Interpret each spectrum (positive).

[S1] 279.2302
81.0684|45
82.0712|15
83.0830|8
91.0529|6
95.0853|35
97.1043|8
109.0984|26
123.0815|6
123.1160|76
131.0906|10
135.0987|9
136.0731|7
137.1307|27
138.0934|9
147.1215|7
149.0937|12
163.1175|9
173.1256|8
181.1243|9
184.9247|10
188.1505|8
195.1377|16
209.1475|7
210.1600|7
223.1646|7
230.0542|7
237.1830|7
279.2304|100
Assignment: Fragments: 195.1377 C12H19O2+, 123.1160 C9H15+, 95.0853 C7H11+. Best ion formula, uncertain: C18H31O2+. Retention 418 s.

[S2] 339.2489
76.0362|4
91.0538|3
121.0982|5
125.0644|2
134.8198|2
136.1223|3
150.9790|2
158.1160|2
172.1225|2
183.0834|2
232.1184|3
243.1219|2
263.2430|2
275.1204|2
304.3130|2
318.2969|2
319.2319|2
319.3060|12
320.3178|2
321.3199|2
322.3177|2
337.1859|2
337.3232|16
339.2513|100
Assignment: Best ion formula, uncertain: C18H36NaO4+. This scan alone may not settle the call. Retention 422 s.

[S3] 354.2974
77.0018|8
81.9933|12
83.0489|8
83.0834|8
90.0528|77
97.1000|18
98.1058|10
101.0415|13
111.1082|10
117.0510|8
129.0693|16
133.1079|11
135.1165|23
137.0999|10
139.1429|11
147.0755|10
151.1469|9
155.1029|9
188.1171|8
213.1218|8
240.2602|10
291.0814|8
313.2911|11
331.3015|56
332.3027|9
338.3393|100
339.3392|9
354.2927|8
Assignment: Low-mass fragments fit 147.0755 C5H11N2O3+, 135.1165 C10H15+, 129.0693 C10H9+, 97.1000 C7H13+. No formula scored well. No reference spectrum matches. Retention 429 s.

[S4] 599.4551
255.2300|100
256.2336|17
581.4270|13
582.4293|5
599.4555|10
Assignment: Best ion formula, uncertain: C31H65O10+. The selected precursor is its M+2 isotope peak. Retention 415 s.

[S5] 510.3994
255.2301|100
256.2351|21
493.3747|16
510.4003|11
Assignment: Fragment formulas: 493.3747 C26H53O8+, 255.2301 C16H31O2+. Tentatively CCCCCCCCCCCCCC(=O)OCCOCCOCCOCCOCCOCCO or a related isomer (C26H52O8, [M+NH4]+). Class: Fatty Acyls. Retention 420 s.
Candidates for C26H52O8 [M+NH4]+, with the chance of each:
  CCCCCCCCCCCCCC(=O)OCCOCCOCCOCCOCCOCCO 0.60
  something else 0.40

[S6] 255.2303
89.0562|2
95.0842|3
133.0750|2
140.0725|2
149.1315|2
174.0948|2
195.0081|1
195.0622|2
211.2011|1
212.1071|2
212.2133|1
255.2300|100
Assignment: Best ion formula, uncertain: C16H31O2+. This scan alone may not settle the call. Retention 421 s.

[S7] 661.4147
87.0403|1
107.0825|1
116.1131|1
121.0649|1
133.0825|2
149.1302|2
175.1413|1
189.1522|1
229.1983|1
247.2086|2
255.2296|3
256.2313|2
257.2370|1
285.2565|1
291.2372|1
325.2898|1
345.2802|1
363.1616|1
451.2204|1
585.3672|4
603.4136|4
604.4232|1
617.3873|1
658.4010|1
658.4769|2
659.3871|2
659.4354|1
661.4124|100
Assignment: The ion is C32H62NaO12+. This scan alone may not settle the call. Retention 414 s.

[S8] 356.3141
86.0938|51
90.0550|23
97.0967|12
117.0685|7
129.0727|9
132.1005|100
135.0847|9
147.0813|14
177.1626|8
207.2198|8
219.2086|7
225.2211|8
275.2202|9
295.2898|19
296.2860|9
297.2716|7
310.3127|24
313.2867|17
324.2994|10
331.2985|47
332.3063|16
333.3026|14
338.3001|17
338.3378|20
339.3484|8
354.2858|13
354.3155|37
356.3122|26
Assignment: Fragments: 177.1626 C13H21+, 90.0550 C3H8NO2+. Best ion formula, uncertain: C21H42NO3+. Retention 432 s.

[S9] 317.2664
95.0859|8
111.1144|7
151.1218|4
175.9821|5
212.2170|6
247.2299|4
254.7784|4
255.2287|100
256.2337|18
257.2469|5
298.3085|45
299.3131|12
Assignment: The ion is C18H37O4+. This scan alone may not settle the call. Some main peaks are unassigned, so the spectrum may be mixed. Retention 423 s.

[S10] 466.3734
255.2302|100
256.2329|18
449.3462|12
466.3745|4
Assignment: Losses from the precursor: NH3 to 449.3462. Peaks explained: 449.3462 C24H49O7+, 255.2302 C16H31O2+. Tentatively CCCCCCCCCCCCCC(=O)OCCOCCOCCOCCOCCO or a related isomer (C24H48O7, [M+NH4]+). Class: Fatty Acyls. Retention 420 s.
Candidates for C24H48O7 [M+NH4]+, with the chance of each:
  CCCCCCCCCCCCCC(=O)OCCOCCOCCOCCOCCO 0.67
  something else 0.33

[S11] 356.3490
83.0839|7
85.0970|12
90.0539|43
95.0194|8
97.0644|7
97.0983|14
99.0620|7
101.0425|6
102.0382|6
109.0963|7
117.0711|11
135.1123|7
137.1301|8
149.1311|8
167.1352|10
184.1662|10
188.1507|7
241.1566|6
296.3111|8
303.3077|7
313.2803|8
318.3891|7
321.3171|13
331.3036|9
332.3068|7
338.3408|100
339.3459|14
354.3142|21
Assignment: Low-mass fragments fit 135.1123 C5H15N2O2+, 90.0539 C3H8NO2+. No formula scored well. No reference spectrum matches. Retention 428 s.

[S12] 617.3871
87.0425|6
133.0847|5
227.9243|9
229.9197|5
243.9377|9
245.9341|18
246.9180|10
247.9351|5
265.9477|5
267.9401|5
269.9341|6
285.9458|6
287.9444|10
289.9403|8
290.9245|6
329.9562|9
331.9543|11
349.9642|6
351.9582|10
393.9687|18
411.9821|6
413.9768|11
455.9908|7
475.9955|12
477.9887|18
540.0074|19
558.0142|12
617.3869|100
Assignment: Best ion formula, uncertain: C30H58NaO11+. This scan alone may not settle the call. Some main peaks are unassigned, so the spectrum may be mixed. Retention 417 s.

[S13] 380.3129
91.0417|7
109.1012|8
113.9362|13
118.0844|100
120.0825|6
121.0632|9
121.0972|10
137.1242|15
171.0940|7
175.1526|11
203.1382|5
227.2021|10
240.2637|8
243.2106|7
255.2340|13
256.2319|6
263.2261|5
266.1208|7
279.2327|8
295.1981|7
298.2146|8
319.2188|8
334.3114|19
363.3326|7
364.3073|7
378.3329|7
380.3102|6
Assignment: The ion is C23H42NO3+. This scan alone may not settle the call. Some main peaks are unassigned, so the spectrum may be mixed. Retention 426 s.

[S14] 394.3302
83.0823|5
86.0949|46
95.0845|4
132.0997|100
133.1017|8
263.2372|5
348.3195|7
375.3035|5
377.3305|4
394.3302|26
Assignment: The ion is C24H44NO3+. This scan alone may not settle the call. Some main peaks are unassigned, so the spectrum may be mixed. Retention 437 s.

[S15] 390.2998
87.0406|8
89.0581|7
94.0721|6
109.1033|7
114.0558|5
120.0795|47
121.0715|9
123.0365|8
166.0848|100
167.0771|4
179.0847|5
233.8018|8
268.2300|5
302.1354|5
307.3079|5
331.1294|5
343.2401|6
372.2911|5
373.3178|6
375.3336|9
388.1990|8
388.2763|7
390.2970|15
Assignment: Fragment formulas: 372.2911 C24H38NO2+, 179.0847 C14H11+, 120.0795 C8H10N+. The ion is C24H40NO3+. Retention 431 s.

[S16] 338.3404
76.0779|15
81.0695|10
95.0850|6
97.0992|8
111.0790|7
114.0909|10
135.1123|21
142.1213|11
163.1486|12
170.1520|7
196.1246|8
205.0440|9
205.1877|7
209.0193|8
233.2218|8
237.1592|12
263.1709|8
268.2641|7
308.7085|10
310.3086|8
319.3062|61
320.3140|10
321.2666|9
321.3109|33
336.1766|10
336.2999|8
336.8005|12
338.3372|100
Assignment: Losses from the precursor: C2H4 to 310.3086. Low-mass fragments fit 135.1123 C5H15N2O2+, 95.0850 C7H11+, 81.0695 C6H9+. No formula scored well. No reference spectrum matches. Retention 429 s.

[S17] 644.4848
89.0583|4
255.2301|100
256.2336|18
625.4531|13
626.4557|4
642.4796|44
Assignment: Best ion formula, uncertain: C34H71KNO7+. Another ion of the same compound would help confirm this. Retention 415 s.

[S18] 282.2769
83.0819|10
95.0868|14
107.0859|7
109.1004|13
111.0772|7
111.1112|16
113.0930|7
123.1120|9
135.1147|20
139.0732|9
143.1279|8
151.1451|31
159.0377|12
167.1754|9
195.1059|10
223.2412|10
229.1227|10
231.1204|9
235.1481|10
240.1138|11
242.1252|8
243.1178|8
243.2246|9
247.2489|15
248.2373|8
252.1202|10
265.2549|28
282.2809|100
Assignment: Low-mass fragments fit 109.1004 C8H13+. No formula scored well. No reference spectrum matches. Retention 435 s.

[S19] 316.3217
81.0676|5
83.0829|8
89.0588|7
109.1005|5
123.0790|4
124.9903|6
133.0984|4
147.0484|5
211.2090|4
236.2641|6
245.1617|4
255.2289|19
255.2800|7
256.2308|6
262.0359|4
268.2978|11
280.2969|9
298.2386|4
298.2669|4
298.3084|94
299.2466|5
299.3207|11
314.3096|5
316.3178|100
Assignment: Tentative formulas, best first: C19H42NO2+ (score 0.81, explains 30%). Top candidate: [M+H]+ of C19H41NO2. Under C19H42NO2+: assigned ions: 298.3084 C19H40NO+, 268.2978 C18H38N+, 109.1005 C8H13+. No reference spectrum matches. Retention 424 s.

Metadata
Source: Homo sapiens
MS platform: maXis
Study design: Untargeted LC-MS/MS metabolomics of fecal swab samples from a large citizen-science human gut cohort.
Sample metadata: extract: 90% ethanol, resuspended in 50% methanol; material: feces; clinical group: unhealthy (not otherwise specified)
Data set: AmericanGut3K dataset
MassIVE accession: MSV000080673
